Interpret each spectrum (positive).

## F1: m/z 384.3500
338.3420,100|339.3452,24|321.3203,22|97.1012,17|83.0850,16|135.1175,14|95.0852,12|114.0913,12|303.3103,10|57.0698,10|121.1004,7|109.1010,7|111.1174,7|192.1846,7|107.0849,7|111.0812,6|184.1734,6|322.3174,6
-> Low-mass fragments fit 135.1175 C10H15+, 121.1004 C9H13+, 111.1174 C8H15+, 111.0812 C7H11O+, 109.1010 C8H13+, 107.0849 C8H11+, 97.1012 C7H13+, 95.0852 C7H11+, 83.0850 C6H11+, 57.0698 C4H9+. Elutes at 11.8 min.

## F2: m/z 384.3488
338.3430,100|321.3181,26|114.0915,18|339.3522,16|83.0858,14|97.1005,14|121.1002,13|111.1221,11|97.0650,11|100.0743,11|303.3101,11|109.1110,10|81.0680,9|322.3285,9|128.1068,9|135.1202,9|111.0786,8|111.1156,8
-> Composition C23H46NO3+; not identified further. A better scan would help confirm this. (p = 0.98). Elutes at 11.8 min.
Peak formulas, by exact mass: 83.0858 C6H11+; 97.0650 C6H9O+; 97.1005 C7H13+; 114.0915 C6H12NO+; 128.1068 C7H14NO+; 338.3430 C22H44NO+ loss of CH2O2

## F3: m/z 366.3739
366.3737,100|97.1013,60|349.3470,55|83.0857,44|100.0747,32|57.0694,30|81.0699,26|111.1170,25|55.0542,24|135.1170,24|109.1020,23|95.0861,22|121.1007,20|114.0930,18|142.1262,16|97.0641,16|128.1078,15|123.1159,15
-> C24H48NO+; most likely C24H47NO as [M+H]+. No structure assigned. Likely class: Fatty Acyls. (p = 0.94). Elutes at 11.9 min.
Peak formulas, by exact mass: 55.0542 C4H7+; 57.0694 C4H9+; 81.0699 C6H9+; 83.0857 C6H11+; 95.0861 C7H11+; 97.0641 C6H9O+; 97.1013 C7H13+; 100.0747 C5H10NO+; 109.1020 C8H13+; 111.1170 C8H15+; 121.1007 C9H13+; 123.1159 C9H15+; 128.1078 C7H14NO+; 135.1170 C10H15+; 349.3470 C24H45O+ loss of NH3; 366.3737 precursor

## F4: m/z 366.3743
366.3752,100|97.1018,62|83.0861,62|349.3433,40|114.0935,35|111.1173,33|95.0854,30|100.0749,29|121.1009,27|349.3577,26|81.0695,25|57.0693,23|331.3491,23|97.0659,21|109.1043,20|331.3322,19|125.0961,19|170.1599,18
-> A weak lead: FA 24:1 amide, C24H47NO, [M+H]+. (p = 0.58). Elutes at 11.8 min.
Peak formulas, by exact mass: 57.0693 C4H9+; 81.0695 C6H9+; 83.0861 C6H11+; 95.0854 C7H11+; 97.1018 C7H13+; 100.0749 C5H10NO+; 111.1173 C8H15+; 121.1009 C9H13+; 125.0961 C8H13O+; 366.3752 precursor

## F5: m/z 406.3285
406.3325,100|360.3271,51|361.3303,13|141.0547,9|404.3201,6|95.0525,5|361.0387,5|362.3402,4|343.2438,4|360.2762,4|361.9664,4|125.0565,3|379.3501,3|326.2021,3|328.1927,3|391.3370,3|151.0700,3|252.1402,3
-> Tentative composition C25H44NO3+. A better scan would help confirm this. (p = 0.88). Elutes at 11.8 min.
Peak formulas, by exact mass: 141.0547 C7H9O3+; 360.3271 C24H42NO+ loss of CH2O2; 362.3402 C24H44NO+ loss of CO2; 406.3325 precursor
Candidates, with the chance of each: 28% Minaxolone, CCOC1CC2(C)C(CCC3C4CCC(C(C)=O)C4(C)CC(N(C)C)C32)CC1O as [M+H]+; 3% Mangicol G, CC1CCC23C1=CC1(C)CCC(C)(CC(O)C(O)C4(C)CO4)C1C2CCC3C as [M+NH4]+; 69% other

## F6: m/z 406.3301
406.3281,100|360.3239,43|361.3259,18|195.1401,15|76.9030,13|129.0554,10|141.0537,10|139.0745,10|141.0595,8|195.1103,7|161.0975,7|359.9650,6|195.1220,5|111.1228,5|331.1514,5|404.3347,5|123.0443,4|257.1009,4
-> Composition C23H45NNaO3+; not identified further. Another ion of the same compound would help confirm this. Elutes at 11.8 min.

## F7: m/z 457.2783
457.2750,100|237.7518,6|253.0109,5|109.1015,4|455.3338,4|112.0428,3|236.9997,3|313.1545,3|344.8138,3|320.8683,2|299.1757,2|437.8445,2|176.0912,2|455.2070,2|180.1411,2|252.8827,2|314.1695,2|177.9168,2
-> Low-mass fragments fit 109.1015 C8H13+. Elutes at 11.8 min.

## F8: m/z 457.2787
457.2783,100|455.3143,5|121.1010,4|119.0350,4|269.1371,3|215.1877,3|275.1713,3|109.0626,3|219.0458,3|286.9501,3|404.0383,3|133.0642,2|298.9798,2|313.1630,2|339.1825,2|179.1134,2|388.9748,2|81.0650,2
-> Tentative composition C24H41O8+. A better scan would help confirm this. Elutes at 11.8 min.

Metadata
Sample origin: Dictyotales
MS platform: UHPLC-ESI-MS qTof
Preparation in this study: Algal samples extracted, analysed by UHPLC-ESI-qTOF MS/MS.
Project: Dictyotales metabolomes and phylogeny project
